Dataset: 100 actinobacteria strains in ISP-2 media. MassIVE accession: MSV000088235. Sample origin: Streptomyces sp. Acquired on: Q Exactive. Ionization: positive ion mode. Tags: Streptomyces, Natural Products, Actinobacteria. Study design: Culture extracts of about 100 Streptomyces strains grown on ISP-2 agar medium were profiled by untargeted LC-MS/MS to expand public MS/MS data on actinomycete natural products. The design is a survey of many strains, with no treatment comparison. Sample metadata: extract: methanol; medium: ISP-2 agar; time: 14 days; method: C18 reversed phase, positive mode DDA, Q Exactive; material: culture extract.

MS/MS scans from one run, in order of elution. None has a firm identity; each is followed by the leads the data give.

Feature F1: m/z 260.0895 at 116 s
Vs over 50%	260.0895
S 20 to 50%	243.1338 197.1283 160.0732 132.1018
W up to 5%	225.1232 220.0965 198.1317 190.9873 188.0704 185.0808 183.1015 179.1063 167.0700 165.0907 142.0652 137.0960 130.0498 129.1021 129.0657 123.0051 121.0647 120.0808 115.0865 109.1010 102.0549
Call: By mass alone: 130.0498 C5H8NO3+, 129.0657 C5H9N2O2+, 120.0808 C8H10N+, 115.0865 C5H11N2O+.

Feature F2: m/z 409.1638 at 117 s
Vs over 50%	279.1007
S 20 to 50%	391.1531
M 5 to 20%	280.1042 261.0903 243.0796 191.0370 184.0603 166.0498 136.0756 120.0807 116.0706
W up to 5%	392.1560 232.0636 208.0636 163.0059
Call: Candidate ion formulas, none certain: C16H29N2O8S+ (94% of fragment height). If right, neutral C16H28N2O8S, [M+H]+. Under C16H29N2O8S+: assigned ions: 391.1531 C16H27N2O7S+, 279.1007 C10H19N2O5S+, 261.0903 C10H17N2O4S+, 243.0796 C10H15N2O3S+, 208.0636 C7H14NO4S+, 191.0370 C7H11O4S+, 184.0603 C8H10NO4+, 166.0498 C8H8NO3+, 136.0756 C8H10NO+, 120.0807 C8H10N+, 116.0706 C5H10NO2+. Losses from the precursor: H2O to 391.1531.

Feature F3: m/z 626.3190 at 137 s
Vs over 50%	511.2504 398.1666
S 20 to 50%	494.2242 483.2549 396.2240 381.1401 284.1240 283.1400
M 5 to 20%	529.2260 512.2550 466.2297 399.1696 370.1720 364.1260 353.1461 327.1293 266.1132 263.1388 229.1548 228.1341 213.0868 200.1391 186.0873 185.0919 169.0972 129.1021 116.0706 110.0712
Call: By mass alone: 116.0706 C5H10NO2+, 110.0712 C5H8N3+.

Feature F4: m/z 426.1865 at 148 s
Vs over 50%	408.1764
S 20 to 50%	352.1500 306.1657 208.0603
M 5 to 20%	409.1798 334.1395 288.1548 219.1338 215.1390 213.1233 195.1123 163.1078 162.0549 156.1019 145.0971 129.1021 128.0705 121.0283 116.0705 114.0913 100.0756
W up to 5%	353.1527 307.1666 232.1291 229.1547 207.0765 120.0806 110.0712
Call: Candidate ion formulas, none certain: C19H28N3O8+ (95% of fragment height). If right, neutral C19H27N3O8, [M+H]+. Under C19H28N3O8+: fragments: 408.1764 C19H26N3O7+, 352.1500 C16H22N3O6+, 334.1395 C16H20N3O5+, 306.1657 C12H24N3O6+, 288.1548 C12H22N3O5+, 229.1547 C11H21N2O3+, 219.1338 C9H19N2O4+, 215.1390 C10H19N2O3+, 213.1233 C10H17N2O3+, 208.0603 C10H10NO4+, 195.1123 C10H15N2O2+, 163.1078 C6H15N2O3+, 162.0549 C9H8NO2+, 156.1019 C8H14NO2+, 145.0971 C6H13N2O2+, 129.1021 C6H13N2O+, 128.0705 C6H10NO2+, 121.0283 C7H5O2+, 120.0806 C8H10N+, 116.0705 C5H10NO2+, 114.0913 C6H12NO+, 100.0756 C5H10NO+. Losses from the precursor: H2O to 408.1764.

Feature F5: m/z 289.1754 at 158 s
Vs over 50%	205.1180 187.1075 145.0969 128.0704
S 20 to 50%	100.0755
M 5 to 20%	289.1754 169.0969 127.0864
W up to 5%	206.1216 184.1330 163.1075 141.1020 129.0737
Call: C13H25N2O5+; most likely C13H24N2O5 as [M+H]+. No structure assigned.
Structure candidates for C13H24N2O5 [M+H]+, most likely first: CCCCC(=O)OCC(CC)NC(=O)C(N)CC(=O)O (0.17); CON(C)C(=O)C1COC(C)(C)N1C(=O)OC(C)(C)C (0.04); COCC(=O)NCC1OCC(NC2CCOCC2)C1O (0.04); something else (0.75)
Fragment ions: 100.0755 C5H10NO+; 127.0864 C6H11N2O+; 128.0704 C6H10NO2+; 141.1020 C7H13N2O+; 145.0969 C6H13N2O2+; 169.0969 C8H13N2O2+; 184.1330 C10H18NO2+; 187.1075 C8H15N2O3+; 205.1180 C8H17N2O4+ (C5H8O lost); 289.1754 C13H25N2O5+ (precursor)

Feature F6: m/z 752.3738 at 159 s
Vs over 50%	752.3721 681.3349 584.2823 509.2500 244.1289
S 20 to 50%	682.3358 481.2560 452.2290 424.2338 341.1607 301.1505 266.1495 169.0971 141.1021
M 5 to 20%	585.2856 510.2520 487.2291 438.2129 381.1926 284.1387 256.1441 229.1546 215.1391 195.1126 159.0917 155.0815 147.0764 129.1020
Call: By mass alone: 159.0917 C10H11N2+, 147.0764 C5H11N2O3+.

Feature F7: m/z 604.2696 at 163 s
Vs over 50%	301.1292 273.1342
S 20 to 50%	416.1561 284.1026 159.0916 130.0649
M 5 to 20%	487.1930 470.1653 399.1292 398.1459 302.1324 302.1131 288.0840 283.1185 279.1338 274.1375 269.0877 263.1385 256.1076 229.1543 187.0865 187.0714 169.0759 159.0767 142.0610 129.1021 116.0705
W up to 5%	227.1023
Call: By mass alone: 159.0916 C10H11N2+, 159.0767 C6H11N2O3+, 142.0610 C5H8N3O2+, 130.0649 C9H8N+, 116.0705 C5H10NO2+.

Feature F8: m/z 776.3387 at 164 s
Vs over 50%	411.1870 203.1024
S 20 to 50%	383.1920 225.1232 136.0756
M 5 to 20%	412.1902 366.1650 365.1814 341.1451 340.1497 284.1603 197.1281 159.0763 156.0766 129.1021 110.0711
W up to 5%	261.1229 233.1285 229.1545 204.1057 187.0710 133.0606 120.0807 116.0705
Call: By mass alone: 159.0763 C6H11N2O3+, 156.0766 C6H10N3O2+, 110.0711 C5H8N3+.

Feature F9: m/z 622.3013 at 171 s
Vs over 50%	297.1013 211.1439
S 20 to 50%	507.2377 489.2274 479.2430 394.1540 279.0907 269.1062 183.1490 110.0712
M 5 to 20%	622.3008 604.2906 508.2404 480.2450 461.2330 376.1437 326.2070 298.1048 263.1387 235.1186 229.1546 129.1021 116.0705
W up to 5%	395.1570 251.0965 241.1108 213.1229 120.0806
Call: Tentative composition C28H44N7O7S+.
Fragment ions: 110.0712 C5H8N3+; 116.0705 C5H10NO2+; 120.0806 C8H10N+; 129.1021 C6H13N2O+; 183.1490 C10H19N2O+; 211.1439 C11H19N2O2+; 213.1229 C10H17N2O3+; 229.1546 C11H21N2O3+; 263.1387 C14H19N2O3+; 394.1540 C17H24N5O4S+; 479.2430 C22H35N6O4S+; 489.2274 C23H33N6O4S+; 604.2906 C28H42N7O6S+ (H2O lost); 622.3008 C28H44N7O7S+ (precursor)

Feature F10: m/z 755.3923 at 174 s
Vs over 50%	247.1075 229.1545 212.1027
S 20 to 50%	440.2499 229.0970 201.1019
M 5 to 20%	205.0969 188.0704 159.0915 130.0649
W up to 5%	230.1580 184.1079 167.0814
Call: C33H55N8O12+; most likely C33H54N8O12 as [M+H]+. No structure assigned. A better scan would help confirm this.
Fragment ions: 130.0649 C9H8N+; 159.0915 C10H11N2+; 184.1079 C8H14N3O2+; 188.0704 C11H10NO2+; 201.1019 C12H13N2O+; 205.0969 C11H13N2O2+; 212.1027 C9H14N3O3+; 229.0970 C13H13N2O2+; 229.1545 C11H21N2O3+; 247.1075 C13H15N2O3+

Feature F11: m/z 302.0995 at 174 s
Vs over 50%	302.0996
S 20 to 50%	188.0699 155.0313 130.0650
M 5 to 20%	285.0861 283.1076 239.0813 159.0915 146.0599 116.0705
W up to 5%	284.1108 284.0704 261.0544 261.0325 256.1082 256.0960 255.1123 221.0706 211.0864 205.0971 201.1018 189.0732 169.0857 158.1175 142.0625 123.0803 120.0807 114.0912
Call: Tentative composition C14H17NNaO5+.
Fragment ions: 114.0912 C6H12NO+; 116.0705 C5H10NO2+; 120.0807 C8H10N+; 123.0803 C8H11O+; 130.0650 C9H8N+; 142.0625 C8H9NNa+; 146.0599 C9H8NO+; 155.0313 C5H8NaO4+; 169.0857 C9H13O3+; 188.0699 C11H10NO2+; 302.0996 C14H17NNaO5+ (precursor)

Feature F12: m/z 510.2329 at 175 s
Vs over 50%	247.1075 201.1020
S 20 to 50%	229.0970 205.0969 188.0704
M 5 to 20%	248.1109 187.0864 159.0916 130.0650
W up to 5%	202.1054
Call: By mass alone: 159.0916 C10H11N2+, 130.0650 C9H8N+.

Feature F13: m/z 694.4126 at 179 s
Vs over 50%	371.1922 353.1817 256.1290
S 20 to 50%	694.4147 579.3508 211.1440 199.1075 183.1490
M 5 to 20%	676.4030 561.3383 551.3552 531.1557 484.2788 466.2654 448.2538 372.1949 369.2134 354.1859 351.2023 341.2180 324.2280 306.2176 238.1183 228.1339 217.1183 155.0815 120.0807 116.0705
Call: Losses from the precursor: H2O to 676.4030. By mass alone: 120.0807 C8H10N+, 116.0705 C5H10NO2+.

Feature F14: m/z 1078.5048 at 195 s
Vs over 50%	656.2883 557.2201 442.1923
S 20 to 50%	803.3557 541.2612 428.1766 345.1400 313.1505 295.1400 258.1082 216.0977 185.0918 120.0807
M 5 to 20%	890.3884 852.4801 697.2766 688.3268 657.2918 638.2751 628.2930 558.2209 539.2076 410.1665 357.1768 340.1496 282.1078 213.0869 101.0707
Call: By mass alone: 120.0807 C8H10N+, 101.0707 C4H9N2O+.

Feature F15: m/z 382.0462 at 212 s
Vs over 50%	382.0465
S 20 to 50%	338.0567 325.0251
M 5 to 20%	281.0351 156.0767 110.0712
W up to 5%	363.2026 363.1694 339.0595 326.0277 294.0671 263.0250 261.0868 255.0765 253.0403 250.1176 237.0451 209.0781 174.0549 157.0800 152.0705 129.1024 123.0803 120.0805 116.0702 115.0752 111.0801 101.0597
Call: Tentatively Indolokine A8, O=C(O)CNC(=O)C1=NC(C(=O)O)=C(c2c[nH]c3ccccc23)SC1 (C16H13N3O5S, [M+Na]+). Class: Carboxylic acids and derivatives. Another ion of the same compound would help confirm this.
Fragment ions: 110.0712 C5H8N3+; 120.0805 C8H10N+; 152.0705 C8H10NO2+; 174.0549 C10H8NO2+; 237.0451 C12H10N2NaS+; 253.0403 C12H10N2NaOS+; 255.0765 C14H11N2O3+; 261.0868 C13H13N2O4+; 263.0250 C13H8N2NaOS+; 281.0351 C13H10N2NaO2S+; 294.0671 C14H13N3NaOS+ (C2O4 lost); 325.0251 C14H10N2NaO4S+ (C2H3NO lost); 338.0567 C15H13N3NaO3S+ (CO2 lost); 382.0465 C16H13N3NaO5S+ (precursor)

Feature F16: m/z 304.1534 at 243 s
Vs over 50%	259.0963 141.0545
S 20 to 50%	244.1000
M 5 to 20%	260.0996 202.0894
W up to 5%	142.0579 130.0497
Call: Candidate ion formulas, none certain: C17H22NO4+ (59% of fragment height). Losses from the precursor: C2H7N to 259.0963.

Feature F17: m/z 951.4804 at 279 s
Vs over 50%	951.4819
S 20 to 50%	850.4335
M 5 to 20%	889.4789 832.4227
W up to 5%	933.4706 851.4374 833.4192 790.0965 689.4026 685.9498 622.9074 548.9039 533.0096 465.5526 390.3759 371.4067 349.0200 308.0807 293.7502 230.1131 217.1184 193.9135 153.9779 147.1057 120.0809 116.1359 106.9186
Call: Losses from the precursor: H2O to 933.4706. By mass alone: 120.0809 C8H10N+.

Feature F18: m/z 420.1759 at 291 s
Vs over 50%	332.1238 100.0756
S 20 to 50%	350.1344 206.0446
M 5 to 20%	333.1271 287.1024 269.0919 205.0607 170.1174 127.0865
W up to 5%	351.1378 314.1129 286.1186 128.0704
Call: Tentative composition C20H26N3O7+. A better scan would help confirm this.
Structure candidates for C20H25N3O7 [M+H]+, most likely first: COC(=O)C(CCCCN(O)C(C)=O)NC(=O)c1nc(-c2ccccc2O)oc1C (0.37); something else (0.63)
Fragment ions: 100.0756 C5H10NO+; 127.0865 C6H11N2O+; 170.1174 C9H16NO2+; 205.0607 C10H9N2O3+; 206.0446 C10H8NO4+; 269.0919 C15H13N2O3+; 287.1024 C15H15N2O4+; 332.1238 C16H18N3O5+ (C4H8O2 lost); 350.1344 C16H20N3O6+ (C4H6O lost)

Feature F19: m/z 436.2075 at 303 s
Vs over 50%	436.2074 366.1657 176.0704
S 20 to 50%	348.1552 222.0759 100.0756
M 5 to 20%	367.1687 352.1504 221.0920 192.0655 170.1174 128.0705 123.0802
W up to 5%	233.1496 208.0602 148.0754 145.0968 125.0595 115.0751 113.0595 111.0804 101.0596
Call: Tentative composition C21H30N3O7+.
Fragment ions: 100.0756 C5H10NO+; 101.0596 C5H9O2+; 113.0595 C6H9O2+; 115.0751 C6H11O2+; 123.0802 C8H11O+; 128.0705 C6H10NO2+; 148.0754 C9H10NO+; 170.1174 C9H16NO2+; 176.0704 C10H10NO2+; 192.0655 C10H10NO3+; 208.0602 C10H10NO4+; 221.0920 C11H13N2O3+; 222.0759 C11H12NO4+; 348.1552 C17H22N3O5+ (C4H8O2 lost); 352.1504 C16H22N3O6+ (C5H8O lost); 366.1657 C17H24N3O6+ (C4H6O lost); 436.2074 C21H30N3O7+ (precursor)
